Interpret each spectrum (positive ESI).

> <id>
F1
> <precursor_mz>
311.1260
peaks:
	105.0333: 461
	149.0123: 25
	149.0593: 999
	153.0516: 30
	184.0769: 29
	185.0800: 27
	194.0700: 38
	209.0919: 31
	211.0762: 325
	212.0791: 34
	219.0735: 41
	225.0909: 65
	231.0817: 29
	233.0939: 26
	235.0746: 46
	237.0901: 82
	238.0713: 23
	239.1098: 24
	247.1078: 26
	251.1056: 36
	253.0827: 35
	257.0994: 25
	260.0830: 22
Ion formula probably C19H19O4+. Observed at 2.5 min.
Peak assignments: 237.0901 C16H13O2+; 235.0746 C16H11O2+; 225.0909 C15H13O2+; 211.0762 C14H11O2+; 149.0593 C9H9O2+; 105.0333 C7H5O+

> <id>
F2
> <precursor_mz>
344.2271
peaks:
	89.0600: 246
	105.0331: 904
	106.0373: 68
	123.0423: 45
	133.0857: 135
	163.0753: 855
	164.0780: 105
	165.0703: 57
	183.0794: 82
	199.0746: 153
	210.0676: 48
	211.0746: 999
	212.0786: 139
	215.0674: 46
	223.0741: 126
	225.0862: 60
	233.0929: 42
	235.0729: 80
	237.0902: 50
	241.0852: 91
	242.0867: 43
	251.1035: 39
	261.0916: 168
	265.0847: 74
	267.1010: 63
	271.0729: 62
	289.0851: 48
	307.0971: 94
The ion is C14H34NO8+. This scan alone may not settle the call. Observed at 2.6 min.
Peak assignments: 163.0753 C10H11O2+; 133.0857 C6H13O3+; 123.0423 C7H7O2+; 105.0331 C7H5O+; 89.0600 C4H9O2+

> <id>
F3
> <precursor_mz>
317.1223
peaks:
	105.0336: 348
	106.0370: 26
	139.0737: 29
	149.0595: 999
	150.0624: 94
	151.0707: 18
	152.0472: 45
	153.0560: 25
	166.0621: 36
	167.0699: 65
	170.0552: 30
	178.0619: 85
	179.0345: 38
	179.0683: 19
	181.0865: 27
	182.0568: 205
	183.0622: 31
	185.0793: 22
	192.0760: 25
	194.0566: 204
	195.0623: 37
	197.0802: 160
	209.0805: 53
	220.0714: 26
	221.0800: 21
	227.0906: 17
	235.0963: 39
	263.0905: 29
Tentatively Diethylene glycol dibenzoate, O=C(OCCOCCOC(=O)c1ccccc1)c1ccccc1 (C18H18O5, [M+H]+). What was isolated is the M+2 isotope of that ion. Observed at 2.5 min.

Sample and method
Species: Homo sapiens
Mass spectrometer: maXis
Preparation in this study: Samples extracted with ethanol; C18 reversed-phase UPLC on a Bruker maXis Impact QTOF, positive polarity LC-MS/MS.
Material: oral cavity swab
Method: C18 RP-UPLC maXis Impact positive mode
Clinical group: healthy late preterm infant
Repository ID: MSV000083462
